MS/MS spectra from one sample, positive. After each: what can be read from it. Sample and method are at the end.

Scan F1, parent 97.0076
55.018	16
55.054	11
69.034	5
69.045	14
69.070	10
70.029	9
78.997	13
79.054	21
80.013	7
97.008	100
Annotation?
Neutral losses: H2O to 78.997. No confident formula. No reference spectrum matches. Retention 240 s.

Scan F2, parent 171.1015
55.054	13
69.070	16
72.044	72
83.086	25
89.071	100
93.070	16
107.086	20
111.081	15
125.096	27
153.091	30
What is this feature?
Ion C9H15O3+, likely [M+H]+ of C9H14O3; structure open. (p = 0.82). Retention 240 s.
Peak assignments: 55.054 = C4H7+ | 69.070 = C5H9+ | 83.086 = C6H11+ | 93.070 = C7H9+ | 107.086 = C8H11+ | 111.081 = C7H11O+ | 125.096 = C8H13O+ | 153.091 = C9H13O2+

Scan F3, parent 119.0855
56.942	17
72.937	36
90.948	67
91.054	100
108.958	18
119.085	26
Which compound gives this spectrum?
Neutral losses: C2H4 to 91.054. Small ions: 91.054 C7H7+. Often a marker: 91.054 (benzyl or tropylium); isomers are possible. No confident formula. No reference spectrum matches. Retention 241 s.

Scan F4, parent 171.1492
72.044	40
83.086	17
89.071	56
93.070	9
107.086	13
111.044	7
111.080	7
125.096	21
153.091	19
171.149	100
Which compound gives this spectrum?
Ion formula probably C9H19N2O+. This spectrum alone may not be enough to confirm it. (p = 0.60). Retention 241 s.
Structure candidates for C9H18N2O [M+H]+, most likely first: 3-Cyclohexyl-1,1-dimethylurea, CN(C)C(=O)NC1CCCCC1 0.12 | none of these 0.88
Peak assignments: 72.044 = C3H6NO+ | 83.086 = C6H11+ | 89.071 = C3H9N2O+ | 93.070 = C7H9+ | 107.086 = C8H11+ | 111.080 = C7H11O+ | 125.096 = C8H13O+ | 171.149 = precursor

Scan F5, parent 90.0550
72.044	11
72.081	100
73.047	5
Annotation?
Ion formula C3H8NO2+; adduct and structure open. Retention 242 s.

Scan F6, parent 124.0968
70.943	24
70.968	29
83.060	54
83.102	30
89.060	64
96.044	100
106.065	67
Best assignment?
Neutral losses: H2O + NH3 to 89.060. No confident formula. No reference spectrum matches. Retention 245 s.

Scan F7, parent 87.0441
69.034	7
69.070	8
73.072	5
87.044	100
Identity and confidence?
Ion C4H7O2+, likely [M+H]+ of C4H6O2; structure open. Retention 245 s.

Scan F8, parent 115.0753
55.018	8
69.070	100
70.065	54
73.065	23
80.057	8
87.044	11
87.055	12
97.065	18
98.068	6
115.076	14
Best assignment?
Neutral losses: H2O to 97.065, C2H4 to 87.044, C2H2O to 73.065, CH2O2 to 69.070. Small ions: 97.065 C6H9O+, 87.055 C3H7N2O+, 87.044 C4H7O2+, 73.065 C4H9O+, 70.065 C4H8N+, 69.070 C5H9+, 55.018 C3H3O+. Often a marker: 70.065 (proline immonium); isomers are possible. No confident formula. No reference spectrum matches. Retention 246 s.

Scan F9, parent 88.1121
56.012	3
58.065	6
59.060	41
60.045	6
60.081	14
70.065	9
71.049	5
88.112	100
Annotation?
Ion C5H14N+, likely [M+H]+ of C5H13N; structure open. Retention 247 s.

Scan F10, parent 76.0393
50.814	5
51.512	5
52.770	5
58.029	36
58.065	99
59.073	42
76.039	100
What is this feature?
Ion C2H6NO2+, likely [M+H]+ of C2H5NO2; structure open. Retention 247 s.

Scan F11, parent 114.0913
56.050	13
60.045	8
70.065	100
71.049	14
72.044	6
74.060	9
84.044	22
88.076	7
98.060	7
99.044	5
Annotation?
Ion C6H12NO+, likely [M+H]+ of C6H11NO; structure open. (p = 0.82). Retention 247 s.
Peak assignments: 56.050 = C3H6N+ | 60.045 = C2H6NO+ | 70.065 = C4H8N+ | 71.049 = C4H7O+ | 72.044 = C3H6NO+ | 74.060 = C3H8NO+ | 84.044 = C4H6NO+ | 88.076 = C4H10NO+ | 98.060 = C5H8NO+

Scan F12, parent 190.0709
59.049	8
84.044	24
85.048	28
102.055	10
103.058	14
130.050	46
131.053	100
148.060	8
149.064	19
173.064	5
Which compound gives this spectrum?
Ion C7H12NO5+, likely [M+H]+ of C7H11NO5; structure open. Much of the strong signal is not assigned to this ion. Retention 251 s.

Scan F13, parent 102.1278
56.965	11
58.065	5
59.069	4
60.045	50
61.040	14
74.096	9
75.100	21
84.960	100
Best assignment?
Ion formula probably C6H16N+. Much of the strong signal is not assigned to this ion. Retention 255 s.

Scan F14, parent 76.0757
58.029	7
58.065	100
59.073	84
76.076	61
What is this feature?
Likely Trimethylamine N-oxide, C[N+](C)(C)[O-] or a close isomer (C3H9NO, [M+H]+). (p = 0.70). Retention 256 s.
Structure candidates for C3H9NO [M+H]+, most likely first: Trimethylamine N-oxide, C[N+](C)(C)[O-] 0.26 | none of these 0.74
Peak assignments: 58.065 = C3H8N+ | 76.076 = precursor

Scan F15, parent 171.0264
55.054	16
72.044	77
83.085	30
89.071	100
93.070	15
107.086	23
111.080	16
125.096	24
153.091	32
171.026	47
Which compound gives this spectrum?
Ion formula probably C5H8NaO5+. Much of the strong signal is not assigned to this ion. Retention 259 s.

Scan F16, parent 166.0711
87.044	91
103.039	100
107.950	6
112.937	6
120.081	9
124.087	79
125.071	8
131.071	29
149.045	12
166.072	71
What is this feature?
Ion formula probably C5H12NO5+. (p = 0.66). Retention 260 s.
Peak assignments: 87.044 = C4H7O2+ | 103.039 = C4H7O3+ | 149.045 = C5H9O5+ | 166.072 = precursor

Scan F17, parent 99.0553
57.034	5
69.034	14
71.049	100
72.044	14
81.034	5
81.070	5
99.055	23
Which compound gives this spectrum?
Ion C4H7N2O+, likely [M+H]+ of C4H6N2O; structure open. Retention 264 s.

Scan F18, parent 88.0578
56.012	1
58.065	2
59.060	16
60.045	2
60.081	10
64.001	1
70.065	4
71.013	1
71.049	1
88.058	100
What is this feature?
No confident formula. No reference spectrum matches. Retention 265 s.

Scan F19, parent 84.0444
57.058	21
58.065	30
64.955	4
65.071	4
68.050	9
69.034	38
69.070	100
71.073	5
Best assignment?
Ion formula C4H6NO+; adduct and structure open. Possibly formed in the source. Much of the strong signal is not assigned to this ion. Retention 265 s.

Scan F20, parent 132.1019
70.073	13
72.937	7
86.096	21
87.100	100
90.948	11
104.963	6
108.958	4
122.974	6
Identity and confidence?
Ion formula C6H14NO2+; adduct and structure open. Much of the strong signal is not assigned to this ion. Retention 267 s.

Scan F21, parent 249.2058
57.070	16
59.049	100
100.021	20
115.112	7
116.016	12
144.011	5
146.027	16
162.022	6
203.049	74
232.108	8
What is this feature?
Ion C13H29O4+, likely [M+H]+ of C13H28O4; structure open. Retention 268 s.

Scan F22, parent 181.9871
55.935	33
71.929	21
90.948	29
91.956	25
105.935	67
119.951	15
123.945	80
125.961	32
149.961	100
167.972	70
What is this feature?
Reads as inorganic or metal-containing ion. (p = 0.80). Retention 268 s.

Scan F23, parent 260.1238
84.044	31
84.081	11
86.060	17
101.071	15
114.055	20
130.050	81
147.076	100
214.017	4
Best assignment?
Likely CC(=O)NC(C)C(=O)NC(CCC(N)=O)C(=O)O or a close isomer (C10H17N3O5, [M+H]+). (p = 0.70). Retention 269 s.
Structure candidates for C10H17N3O5 [M+H]+, most likely first: CC(=O)NC(C)C(=O)NC(CCC(N)=O)C(=O)O 0.70 | none of these 0.30
Peak assignments: 84.044 = C4H6NO+ | 84.081 = C5H10N+ | 86.060 = C4H8NO+ | 101.071 = C4H9N2O+ | 114.055 = C5H8NO2+ | 130.050 = C5H8NO3+ | 147.076 = C5H11N2O3+

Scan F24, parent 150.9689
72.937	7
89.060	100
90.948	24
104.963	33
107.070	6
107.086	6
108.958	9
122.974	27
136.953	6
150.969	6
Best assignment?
Reads as iron adduct ion (FeC2H7O4+). (p = 0.96). Retention 269 s.

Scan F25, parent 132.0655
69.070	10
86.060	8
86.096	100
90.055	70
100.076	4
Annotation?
Ion C5H10NO3+, likely [M+H]+ of C5H9NO3; structure open. Much of the strong signal is not assigned to this ion. Retention 273 s.

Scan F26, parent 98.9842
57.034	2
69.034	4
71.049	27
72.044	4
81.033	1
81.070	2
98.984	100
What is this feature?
No confident formula. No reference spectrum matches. Retention 274 s.

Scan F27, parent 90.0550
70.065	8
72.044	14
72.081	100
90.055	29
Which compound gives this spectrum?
Ion formula C3H8NO2+; adduct and structure open. Retention 275 s.

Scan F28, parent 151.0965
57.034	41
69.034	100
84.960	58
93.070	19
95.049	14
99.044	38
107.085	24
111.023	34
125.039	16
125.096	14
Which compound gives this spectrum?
Ion C6H15O4+, likely [M+H]+ of C6H14O4; structure open. Much of the strong signal is not assigned to this ion. Retention 275 s.

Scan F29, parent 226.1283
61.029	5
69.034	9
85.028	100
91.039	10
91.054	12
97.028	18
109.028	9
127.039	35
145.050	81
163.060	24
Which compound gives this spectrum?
[M+NH4]+ of C8H16O6; a weak lead is Eleutheroside C, CCOC1OC(CO)C(O)C(O)C1O or something close to it. (p = 0.62). Retention 276 s.
Structure candidates for C8H16O6 [M+NH4]+, most likely first: Eleutheroside C, CCOC1OC(CO)C(O)C(O)C1O 0.62 | 5-ethoxy-2-(hydroxymethyl)oxane-3,4,5-triol, CCOC1(O)COC(CO)C(O)C1O 0.05 | none of these 0.33
Peak assignments: 61.029 = C2H5O2+ | 69.034 = C4H5O+ | 85.028 = C4H5O2+ | 91.039 = C3H7O3+ | 91.054 = C7H7+ | 97.028 = C5H5O2+ | 109.028 = C6H5O2+ | 127.039 = C6H7O3+ | 145.050 = C6H9O4+ | 163.060 = C6H11O5+

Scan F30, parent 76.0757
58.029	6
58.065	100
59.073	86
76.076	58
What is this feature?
Tentatively Trimethylamine N-oxide, C[N+](C)(C)[O-] (C3H9NO, [M+H]+). (p = 0.53). Retention 278 s.
Structure candidates for C3H9NO [M+H]+, most likely first: Trimethylamine N-oxide, C[N+](C)(C)[O-] 0.53 | none of these 0.47
Peak assignments: 58.065 = C3H8N+ | 76.076 = precursor

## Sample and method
Mass spectrometer: Q Exactive HF
Preparation in this study: Reverse phase Acquity HSS T3 column (2.1 x 150 mm, 1.8 um); A water with 0.1% formic acid, B methanol; Q Exactive HF, data dependent MS/MS, positive mode.
Run type: pooled QC
Method: reverse phase, positive mode, data dependent acquisition, Q Exactive HF
Project: Komagataella phaffii metabolites RP MeOH
